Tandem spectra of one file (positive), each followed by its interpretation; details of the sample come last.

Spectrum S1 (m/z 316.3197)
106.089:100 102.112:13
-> Tentative composition C19H42NO2+. Retention time: 11.3 min.

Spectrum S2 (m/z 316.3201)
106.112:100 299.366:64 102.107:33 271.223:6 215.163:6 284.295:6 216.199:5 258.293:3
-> Tentative composition C19H42NO2+. This scan alone may not settle the call. Much of the strong signal is not assigned to this ion. Retention time: 11.4 min.

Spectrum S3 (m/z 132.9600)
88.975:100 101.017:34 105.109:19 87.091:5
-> Likely inorganic or metal-containing ion. This scan alone may not settle the call. Retention time: 11.3 min.

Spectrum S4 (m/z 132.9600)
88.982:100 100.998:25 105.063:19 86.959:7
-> Likely inorganic or metal-containing ion. This scan alone may not settle the call. Retention time: 11.3 min.

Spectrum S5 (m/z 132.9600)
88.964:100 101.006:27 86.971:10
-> Likely inorganic or metal-containing ion. Retention time: 11.3 min.

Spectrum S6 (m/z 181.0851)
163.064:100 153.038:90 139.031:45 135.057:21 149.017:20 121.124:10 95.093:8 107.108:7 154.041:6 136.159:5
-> Tentative composition C10H13O3+. This scan alone may not settle the call. Much of the strong signal is not assigned to this ion. Retention time: 11.3 min.

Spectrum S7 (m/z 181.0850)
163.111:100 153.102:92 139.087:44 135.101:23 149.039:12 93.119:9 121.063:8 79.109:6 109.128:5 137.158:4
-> Tentative composition C10H13O3+. This scan alone may not settle the call. Much of the strong signal is not assigned to this ion. Retention time: 11.2 min.

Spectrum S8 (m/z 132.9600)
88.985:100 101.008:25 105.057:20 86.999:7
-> Likely inorganic or metal-containing ion. This scan alone may not settle the call. Retention time: 11.2 min.

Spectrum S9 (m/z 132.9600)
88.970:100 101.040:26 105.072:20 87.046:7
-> Likely inorganic or metal-containing ion. This scan alone may not settle the call. Retention time: 11.2 min.

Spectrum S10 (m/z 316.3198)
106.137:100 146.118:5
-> Tentative composition C19H42NO2+. This scan alone may not settle the call. Much of the strong signal is not assigned to this ion. Retention time: 11.3 min.

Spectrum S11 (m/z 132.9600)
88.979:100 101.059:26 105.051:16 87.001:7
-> Likely inorganic or metal-containing ion. This scan alone may not settle the call. Retention time: 11.3 min.

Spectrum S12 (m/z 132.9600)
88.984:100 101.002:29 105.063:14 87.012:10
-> Likely inorganic or metal-containing ion. This scan alone may not settle the call. Retention time: 11.4 min.

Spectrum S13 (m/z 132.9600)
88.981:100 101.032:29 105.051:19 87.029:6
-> Likely inorganic or metal-containing ion. This scan alone may not settle the call. Retention time: 11.3 min.

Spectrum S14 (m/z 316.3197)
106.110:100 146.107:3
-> Tentative composition C19H42NO2+. This scan alone may not settle the call. Much of the strong signal is not assigned to this ion. Retention time: 11.3 min.

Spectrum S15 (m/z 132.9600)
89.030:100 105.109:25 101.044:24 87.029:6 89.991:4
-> Likely inorganic or metal-containing ion. This scan alone may not settle the call. Retention time: 11.2 min.

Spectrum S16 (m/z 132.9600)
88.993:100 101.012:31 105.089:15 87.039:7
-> Likely inorganic or metal-containing ion. This scan alone may not settle the call. Retention time: 11.4 min.

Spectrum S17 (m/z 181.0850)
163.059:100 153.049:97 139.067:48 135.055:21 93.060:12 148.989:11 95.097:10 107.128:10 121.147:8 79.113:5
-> Tentative composition C10H13O3+. This scan alone may not settle the call. Much of the strong signal is not assigned to this ion. Retention time: 11.2 min.

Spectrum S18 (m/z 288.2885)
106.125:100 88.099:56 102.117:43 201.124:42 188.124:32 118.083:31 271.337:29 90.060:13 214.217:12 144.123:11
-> Tentative composition C17H38NO2+. This scan alone may not settle the call. Much of the strong signal is not assigned to this ion. Retention time: 11.3 min.

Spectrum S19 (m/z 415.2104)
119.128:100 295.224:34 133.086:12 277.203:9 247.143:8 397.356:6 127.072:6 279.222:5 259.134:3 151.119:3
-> Tentative composition C22H32NaO6+. This scan alone may not settle the call. Much of the strong signal is not assigned to this ion. Retention time: 11.4 min.

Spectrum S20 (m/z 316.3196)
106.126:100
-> Tentative composition C19H42NO2+. This scan alone may not settle the call. Much of the strong signal is not assigned to this ion. Retention time: 11.3 min.

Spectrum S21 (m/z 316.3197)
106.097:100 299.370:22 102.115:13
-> Tentative composition C19H42NO2+. This scan alone may not settle the call. Much of the strong signal is not assigned to this ion. Retention time: 11.4 min.

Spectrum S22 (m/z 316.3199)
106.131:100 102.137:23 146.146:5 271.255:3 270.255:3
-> Tentative composition C19H42NO2+. This scan alone may not settle the call. Much of the strong signal is not assigned to this ion. Retention time: 11.4 min.

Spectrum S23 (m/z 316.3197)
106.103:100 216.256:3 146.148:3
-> Tentative composition C19H42NO2+. This scan alone may not settle the call. Much of the strong signal is not assigned to this ion. Retention time: 11.3 min.

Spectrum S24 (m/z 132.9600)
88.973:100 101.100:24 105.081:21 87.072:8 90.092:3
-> Likely inorganic or metal-containing ion. This scan alone may not settle the call. Retention time: 11.2 min.

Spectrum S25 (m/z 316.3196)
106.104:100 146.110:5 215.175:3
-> Tentative composition C19H42NO2+. This scan alone may not settle the call. Much of the strong signal is not assigned to this ion. Retention time: 11.2 min.

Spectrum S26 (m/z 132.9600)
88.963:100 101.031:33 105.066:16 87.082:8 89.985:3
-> Likely inorganic or metal-containing ion. This scan alone may not settle the call. Retention time: 11.4 min.

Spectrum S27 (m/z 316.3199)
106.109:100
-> Tentative composition C19H42NO2+. This scan alone may not settle the call. Much of the strong signal is not assigned to this ion. Retention time: 11.4 min.

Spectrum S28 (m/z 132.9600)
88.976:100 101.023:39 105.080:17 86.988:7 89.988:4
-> Likely inorganic or metal-containing ion. This scan alone may not settle the call. Retention time: 11.3 min.

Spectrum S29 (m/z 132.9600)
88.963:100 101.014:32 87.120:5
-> Likely inorganic or metal-containing ion. This scan alone may not settle the call. Retention time: 11.4 min.

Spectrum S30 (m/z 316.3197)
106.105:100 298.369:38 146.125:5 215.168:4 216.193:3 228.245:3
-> Tentative composition C19H42NO2+. This scan alone may not settle the call. Much of the strong signal is not assigned to this ion. Retention time: 11.2 min.

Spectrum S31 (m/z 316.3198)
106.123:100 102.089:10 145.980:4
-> Tentative composition C19H42NO2+. This scan alone may not settle the call. Much of the strong signal is not assigned to this ion. Retention time: 11.3 min.

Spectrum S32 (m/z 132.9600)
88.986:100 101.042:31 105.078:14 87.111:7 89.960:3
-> Likely inorganic or metal-containing ion. This scan alone may not settle the call. Retention time: 11.4 min.

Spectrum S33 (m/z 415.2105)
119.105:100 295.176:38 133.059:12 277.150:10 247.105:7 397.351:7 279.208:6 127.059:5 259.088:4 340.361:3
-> Tentative composition C22H32NaO6+. This scan alone may not settle the call. Retention time: 11.4 min.
Assigned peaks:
119.105 = C6H15O2+

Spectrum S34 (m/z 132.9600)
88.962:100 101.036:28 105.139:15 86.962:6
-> Likely inorganic or metal-containing ion. This scan alone may not settle the call. Retention time: 11.3 min.

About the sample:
Mass spectrometer: LTQ Orbitrap Velos (Thermo Scientific)
Preparation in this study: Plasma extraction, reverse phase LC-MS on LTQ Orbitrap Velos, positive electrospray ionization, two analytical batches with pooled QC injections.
Run type: pooled QC
Data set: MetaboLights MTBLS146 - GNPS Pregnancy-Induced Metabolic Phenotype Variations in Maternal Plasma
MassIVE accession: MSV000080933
